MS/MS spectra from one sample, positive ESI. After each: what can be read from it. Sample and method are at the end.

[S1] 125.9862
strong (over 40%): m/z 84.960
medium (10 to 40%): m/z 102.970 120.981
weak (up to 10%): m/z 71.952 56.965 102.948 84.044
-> Probably not a sample metabolite as such: calcium adduct ion, CaC3H4NO2+. (p = 0.65). RT 7.3 min.

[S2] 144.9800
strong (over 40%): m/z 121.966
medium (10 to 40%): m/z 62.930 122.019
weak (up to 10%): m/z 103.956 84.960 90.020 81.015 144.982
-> Reads as inorganic or metal-containing ion. (p = 0.80). RT 7.3 min.

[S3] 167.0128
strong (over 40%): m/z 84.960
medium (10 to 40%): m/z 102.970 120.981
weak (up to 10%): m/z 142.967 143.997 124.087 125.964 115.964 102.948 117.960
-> Reads as inorganic or metal-containing ion. (p = 0.80). RT 7.3 min.

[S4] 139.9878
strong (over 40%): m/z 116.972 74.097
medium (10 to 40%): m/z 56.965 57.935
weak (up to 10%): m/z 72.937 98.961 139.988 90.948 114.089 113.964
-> Reads as inorganic or metal-containing ion. This scan alone may not settle the call. (p = 0.78). RT 7.4 min.

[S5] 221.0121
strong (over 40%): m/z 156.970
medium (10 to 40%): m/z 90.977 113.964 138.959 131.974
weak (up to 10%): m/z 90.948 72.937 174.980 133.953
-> Reads as inorganic or metal-containing ion. (p = 0.80). RT 7.4 min.

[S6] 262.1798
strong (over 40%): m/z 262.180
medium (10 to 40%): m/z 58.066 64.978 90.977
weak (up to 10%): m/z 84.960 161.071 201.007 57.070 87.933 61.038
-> Tentative composition C16H24NO2+. This scan alone may not settle the call. RT 7.4 min.

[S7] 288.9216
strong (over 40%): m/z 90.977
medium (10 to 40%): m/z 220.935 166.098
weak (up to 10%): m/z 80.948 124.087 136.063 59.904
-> Reads as inorganic or metal-containing ion. (p = 0.80). RT 7.4 min.

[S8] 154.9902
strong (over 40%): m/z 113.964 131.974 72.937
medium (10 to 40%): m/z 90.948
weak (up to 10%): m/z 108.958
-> Reads as inorganic or metal-containing ion. (p = 0.80). RT 7.4 min.

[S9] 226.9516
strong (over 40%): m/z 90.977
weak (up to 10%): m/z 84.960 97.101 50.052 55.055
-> Reads as inorganic or metal-containing ion. (p = 0.65). RT 7.5 min.

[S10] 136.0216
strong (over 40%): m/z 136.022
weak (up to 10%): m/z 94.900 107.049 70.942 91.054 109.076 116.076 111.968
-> Reads as inorganic or metal-containing ion. This scan alone may not settle the call. (p = 0.78). RT 7.5 min.

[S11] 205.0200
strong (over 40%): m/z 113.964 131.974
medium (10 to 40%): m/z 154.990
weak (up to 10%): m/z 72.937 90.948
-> Reads as inorganic or metal-containing ion. (p = 0.80). RT 7.5 min.

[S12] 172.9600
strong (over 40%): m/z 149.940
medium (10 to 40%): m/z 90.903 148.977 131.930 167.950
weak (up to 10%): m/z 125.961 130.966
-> Reads as inorganic or metal-containing ion. (p = 0.80). RT 7.5 min.

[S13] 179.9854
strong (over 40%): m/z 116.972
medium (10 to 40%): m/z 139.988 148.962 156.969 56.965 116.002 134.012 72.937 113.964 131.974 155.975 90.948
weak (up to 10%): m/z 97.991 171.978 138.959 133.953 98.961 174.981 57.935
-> Probably not a sample metabolite as such: iron adduct ion, FeC5H6N3O+. (p = 0.97). RT 7.5 min.

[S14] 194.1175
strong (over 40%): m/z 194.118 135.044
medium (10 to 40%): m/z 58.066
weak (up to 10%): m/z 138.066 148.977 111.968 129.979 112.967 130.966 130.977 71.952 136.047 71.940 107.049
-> The ion is C11H16NO2+. This scan alone may not settle the call. (p = 0.97). RT 7.6 min.
Fragment ions: 58.066 C3H8N+ | 135.044 C8H7O2+ (loss of C3H9N) | 194.118 precursor
Possible structures for C11H16NO2 [M]+ (probability): (4-carboxyphenyl)methyl-trimethylazanium, C[N+](C)(C)Cc1ccc(C(=O)O)cc1 0.47 | other 0.53

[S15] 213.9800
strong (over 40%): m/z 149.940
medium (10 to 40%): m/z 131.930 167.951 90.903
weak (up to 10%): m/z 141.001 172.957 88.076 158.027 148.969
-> Reads as inorganic or metal-containing ion. (p = 0.80). RT 7.6 min.

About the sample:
Mass spectrometer: Q Exactive
Study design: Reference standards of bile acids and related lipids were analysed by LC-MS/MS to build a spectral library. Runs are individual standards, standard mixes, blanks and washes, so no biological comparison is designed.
This injection: method: C18 reverse phase, positive ESI, Q Exactive; run type: standard
Dataset: ONR Primary Bile acids
Keywords: GNPS, Metabolomics, Bile acids
